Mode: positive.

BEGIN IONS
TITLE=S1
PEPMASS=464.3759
464.374 100 C28H50NO4+ precursor
74.097 65 C4H12N+
447.346 7 C28H47O4+
343.019 7
429.092 7
447.127 7
431.092 6
149.021 4
341.014 4
447.105 4
END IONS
Tentative composition C28H50NO4+. A better scan would help confirm this. Estimated probability 0.71. It comes off at 681 s.

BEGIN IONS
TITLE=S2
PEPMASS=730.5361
730.541 100 C40H77NO8P+ precursor
184.073 16 C5H15NO4P+
589.550 11
339.296 1
589.480 1
END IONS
C40H77NO8P+; most likely C40H76NO8P as [M+H]+. No structure assigned. Estimated probability 0.82. It comes off at 678 s.

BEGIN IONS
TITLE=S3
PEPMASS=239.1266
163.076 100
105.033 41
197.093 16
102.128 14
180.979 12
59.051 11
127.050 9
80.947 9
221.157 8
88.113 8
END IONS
By mass alone: 102.128 C6H16N+, 88.113 C5H14N+. Formula: undetermined. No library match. It comes off at 748 s.

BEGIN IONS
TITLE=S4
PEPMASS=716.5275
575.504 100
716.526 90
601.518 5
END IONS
Losses from the precursor: C2H8NO4P to 575.504. Candidate ion formulas, none certain: C46H70NO5+, score 0.13. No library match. It comes off at 698 s.

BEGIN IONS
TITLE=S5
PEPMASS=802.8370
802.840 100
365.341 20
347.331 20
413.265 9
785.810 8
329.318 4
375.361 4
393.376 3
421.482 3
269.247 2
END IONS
Losses from the precursor: NH3 to 785.810. Formula: undetermined. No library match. It comes off at 729 s.

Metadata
Species: Aedes albopictus
Study design: Aedes albopictus were reared under short-day (diapause-inducing) or long-day (diapause-averting) photoperiod. Eggs were snap-frozen 11 days after oviposition. The study compares metabolomic and lipidomic profiles of diapausing and non-diapausing eggs.
Treatment: long day photoperiod (16h light:8h dark), non-diapause
Material: eggs
Method: QTOF positive mode
Time: 11 days post-oviposition
Study: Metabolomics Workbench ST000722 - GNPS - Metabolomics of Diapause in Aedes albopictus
